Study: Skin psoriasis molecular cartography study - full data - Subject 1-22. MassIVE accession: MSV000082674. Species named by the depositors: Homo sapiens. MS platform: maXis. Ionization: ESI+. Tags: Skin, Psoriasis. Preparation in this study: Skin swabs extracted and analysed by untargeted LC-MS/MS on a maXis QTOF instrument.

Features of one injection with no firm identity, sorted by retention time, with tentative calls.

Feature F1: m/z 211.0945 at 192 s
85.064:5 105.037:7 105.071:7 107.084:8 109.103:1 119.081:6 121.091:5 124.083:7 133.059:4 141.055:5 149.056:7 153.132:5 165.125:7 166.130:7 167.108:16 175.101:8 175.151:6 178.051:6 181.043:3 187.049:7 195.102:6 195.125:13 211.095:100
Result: Ion formula probably C9H16NaO4+.

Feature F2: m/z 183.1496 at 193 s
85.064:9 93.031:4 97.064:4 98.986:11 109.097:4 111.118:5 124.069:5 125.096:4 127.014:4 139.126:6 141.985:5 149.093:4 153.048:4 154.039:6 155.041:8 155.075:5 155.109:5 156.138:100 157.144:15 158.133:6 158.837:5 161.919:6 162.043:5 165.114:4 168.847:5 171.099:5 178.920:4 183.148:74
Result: Losses from the precursor: HCN to 156.138. Likely formula C10H18N2O ([M+H]+, ion C10H19N2O+). A better scan would help confirm this.

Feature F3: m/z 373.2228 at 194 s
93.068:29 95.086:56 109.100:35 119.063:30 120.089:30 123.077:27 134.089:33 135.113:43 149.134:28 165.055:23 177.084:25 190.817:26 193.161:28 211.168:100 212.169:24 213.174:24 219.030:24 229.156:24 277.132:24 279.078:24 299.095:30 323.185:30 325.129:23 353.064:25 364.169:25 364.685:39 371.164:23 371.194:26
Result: Losses from the precursor: C6H10O5 to 211.168, C6H12O6 to 193.161. The ion is C19H33O7+. A better scan would help confirm this. Much of the strong signal is not assigned to this ion.

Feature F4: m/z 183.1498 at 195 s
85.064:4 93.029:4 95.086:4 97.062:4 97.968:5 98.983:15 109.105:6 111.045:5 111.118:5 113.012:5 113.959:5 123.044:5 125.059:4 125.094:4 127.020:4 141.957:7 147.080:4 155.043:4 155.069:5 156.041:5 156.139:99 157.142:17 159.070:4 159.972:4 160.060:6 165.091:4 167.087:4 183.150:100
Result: Losses from the precursor: HCN to 156.139. Likely formula C10H18N2O ([M+H]+, ion C10H19N2O+). A better scan would help confirm this.

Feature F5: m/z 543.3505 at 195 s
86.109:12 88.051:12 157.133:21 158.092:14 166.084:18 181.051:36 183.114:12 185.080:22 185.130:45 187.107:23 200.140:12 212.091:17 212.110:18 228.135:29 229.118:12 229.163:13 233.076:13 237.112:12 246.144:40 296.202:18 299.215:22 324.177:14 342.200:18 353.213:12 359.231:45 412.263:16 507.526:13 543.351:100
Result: Fragments: 359.231 C16H31N4O5+, 246.144 C10H20N3O4+, 228.135 C10H18N3O3+, 187.107 C8H15N2O3+, 185.080 C9H13O4+, 157.133 C8H17N2O+. Ion formula probably C25H47N6O7+.

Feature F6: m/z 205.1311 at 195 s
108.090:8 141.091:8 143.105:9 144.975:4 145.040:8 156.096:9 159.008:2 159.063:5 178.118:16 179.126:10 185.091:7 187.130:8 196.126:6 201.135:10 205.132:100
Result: Ion formula probably C10H18N2NaO+. A better scan would help confirm this.

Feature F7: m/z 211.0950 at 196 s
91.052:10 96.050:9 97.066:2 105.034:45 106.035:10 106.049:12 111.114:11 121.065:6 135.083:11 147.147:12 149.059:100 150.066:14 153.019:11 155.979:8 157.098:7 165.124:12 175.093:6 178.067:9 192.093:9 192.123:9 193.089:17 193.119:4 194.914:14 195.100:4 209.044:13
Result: Tentatively 2-(2-Hydroxyethoxy)ethyl benzoate, O=C(OCCOCCO)c1ccccc1 (C11H14O4, [M+H]+). Likely class: Benzene and substituted derivatives. A better scan would help confirm this.
Chance of each structure for C11H14O4 [M+H]+: 2-(2-Hydroxyethoxy)ethyl benzoate, O=C(OCCOCCO)c1ccccc1: 0.68; something else: 0.32

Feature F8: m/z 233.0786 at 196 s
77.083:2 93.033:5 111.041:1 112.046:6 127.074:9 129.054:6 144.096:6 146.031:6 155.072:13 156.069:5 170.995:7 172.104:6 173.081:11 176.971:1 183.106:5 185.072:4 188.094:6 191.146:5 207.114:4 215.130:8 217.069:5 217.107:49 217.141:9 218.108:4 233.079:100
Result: Ion formula probably C11H14NaO4+. A better scan would help confirm this.

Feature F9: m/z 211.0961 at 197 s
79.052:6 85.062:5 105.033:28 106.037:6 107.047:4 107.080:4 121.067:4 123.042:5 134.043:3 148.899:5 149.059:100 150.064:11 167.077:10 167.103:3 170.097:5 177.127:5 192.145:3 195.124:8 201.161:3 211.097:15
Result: Likely formula C11H14O4 ([M+H]+, ion C11H15O4+). A better scan would help confirm this.
Chance of each structure for C11H14O4 [M+H]+: 2-(2-Hydroxyethoxy)ethyl benzoate, O=C(OCCOCCO)c1ccccc1: 0.11; something else: 0.89

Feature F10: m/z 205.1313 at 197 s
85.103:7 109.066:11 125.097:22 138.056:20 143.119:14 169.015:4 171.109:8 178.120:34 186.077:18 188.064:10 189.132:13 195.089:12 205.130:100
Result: Losses from the precursor: HCN to 178.120. Ion formula probably C10H18N2NaO+. A better scan would help confirm this.

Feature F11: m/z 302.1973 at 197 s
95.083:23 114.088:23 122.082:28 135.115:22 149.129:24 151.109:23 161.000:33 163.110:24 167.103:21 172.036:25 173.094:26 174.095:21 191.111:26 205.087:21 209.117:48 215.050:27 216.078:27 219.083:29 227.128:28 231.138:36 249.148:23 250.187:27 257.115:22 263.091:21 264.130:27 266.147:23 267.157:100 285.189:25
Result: Ion formula probably C15H28NO5+. Much of the strong signal is not assigned to this ion.

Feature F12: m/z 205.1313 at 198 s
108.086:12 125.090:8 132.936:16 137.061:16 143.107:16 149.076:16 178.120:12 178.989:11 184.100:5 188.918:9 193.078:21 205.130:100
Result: Losses from the precursor: HCN to 178.120. Ion formula probably C10H18N2NaO+. A better scan would help confirm this.

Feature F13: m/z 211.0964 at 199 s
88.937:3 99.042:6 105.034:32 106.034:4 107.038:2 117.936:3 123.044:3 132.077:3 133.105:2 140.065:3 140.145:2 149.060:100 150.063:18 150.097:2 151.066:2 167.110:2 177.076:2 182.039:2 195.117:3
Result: Tentatively 2-(2-Hydroxyethoxy)ethyl benzoate, O=C(OCCOCCO)c1ccccc1 (C11H14O4, [M+H]+). A better scan would help confirm this.
Chance of each structure for C11H14O4 [M+H]+: 2-(2-Hydroxyethoxy)ethyl benzoate, O=C(OCCOCCO)c1ccccc1: 0.52; 2-(1-hydroxyethoxy)ethyl benzoate, CC(O)OCCOC(=O)c1ccccc1: 0.03; something else: 0.45

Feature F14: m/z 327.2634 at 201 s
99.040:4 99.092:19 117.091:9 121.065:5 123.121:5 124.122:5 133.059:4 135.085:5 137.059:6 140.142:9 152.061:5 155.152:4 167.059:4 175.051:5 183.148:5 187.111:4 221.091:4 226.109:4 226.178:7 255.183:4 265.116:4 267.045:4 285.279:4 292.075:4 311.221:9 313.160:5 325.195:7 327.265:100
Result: Small ions: 140.142 C9H18N+, 99.092 C5H11N2+. Tentative formulas, best first: C18H35N2O3+ 0.29.

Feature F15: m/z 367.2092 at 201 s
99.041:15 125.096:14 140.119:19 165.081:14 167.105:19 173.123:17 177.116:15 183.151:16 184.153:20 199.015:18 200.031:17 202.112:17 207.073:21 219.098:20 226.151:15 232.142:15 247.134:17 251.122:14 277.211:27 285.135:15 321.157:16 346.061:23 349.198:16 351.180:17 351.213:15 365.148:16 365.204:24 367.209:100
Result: Losses from the precursor: H2O to 349.198. Ion formula probably C18H32NaO6+. A better scan would help confirm this.

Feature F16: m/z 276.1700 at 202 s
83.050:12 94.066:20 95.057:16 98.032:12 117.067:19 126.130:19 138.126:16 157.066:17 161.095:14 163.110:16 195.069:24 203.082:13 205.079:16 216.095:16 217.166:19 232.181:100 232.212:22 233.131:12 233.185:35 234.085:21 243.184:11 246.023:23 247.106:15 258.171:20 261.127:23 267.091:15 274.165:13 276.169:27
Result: Losses from the precursor: CO2 to 232.181. The ion is C15H22N3O2+. A better scan would help confirm this. Much of the strong signal is not assigned to this ion.

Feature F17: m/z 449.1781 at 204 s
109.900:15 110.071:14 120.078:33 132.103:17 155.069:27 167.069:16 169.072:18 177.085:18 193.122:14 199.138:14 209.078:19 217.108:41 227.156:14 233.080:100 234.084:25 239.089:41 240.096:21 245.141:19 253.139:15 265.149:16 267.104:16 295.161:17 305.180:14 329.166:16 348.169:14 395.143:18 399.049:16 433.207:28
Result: Small ions: 132.103 C6H14NO2+.

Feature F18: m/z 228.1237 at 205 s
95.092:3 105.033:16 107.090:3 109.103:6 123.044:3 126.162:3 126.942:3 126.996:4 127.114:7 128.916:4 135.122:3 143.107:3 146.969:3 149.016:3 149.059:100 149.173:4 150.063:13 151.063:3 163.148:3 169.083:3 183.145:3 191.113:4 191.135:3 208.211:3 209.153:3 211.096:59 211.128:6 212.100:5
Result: Likely 2-(2-Hydroxyethoxy)ethyl benzoate, O=C(OCCOCCO)c1ccccc1 (C11H14O4, [M+NH4]+). Likely class: Benzene and substituted derivatives. A better scan would help confirm this.
Chance of each structure for C11H14O4 [M+NH4]+: 2-(2-Hydroxyethoxy)ethyl benzoate, O=C(OCCOCCO)c1ccccc1: 0.71; something else: 0.29

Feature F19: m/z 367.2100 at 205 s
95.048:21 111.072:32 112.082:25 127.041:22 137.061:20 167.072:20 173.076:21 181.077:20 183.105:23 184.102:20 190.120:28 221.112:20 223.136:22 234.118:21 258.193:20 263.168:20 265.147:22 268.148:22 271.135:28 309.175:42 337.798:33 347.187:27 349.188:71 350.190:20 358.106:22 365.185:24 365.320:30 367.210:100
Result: Ion formula probably C18H32NaO6+. A better scan would help confirm this. Much of the strong signal is not assigned to this ion.
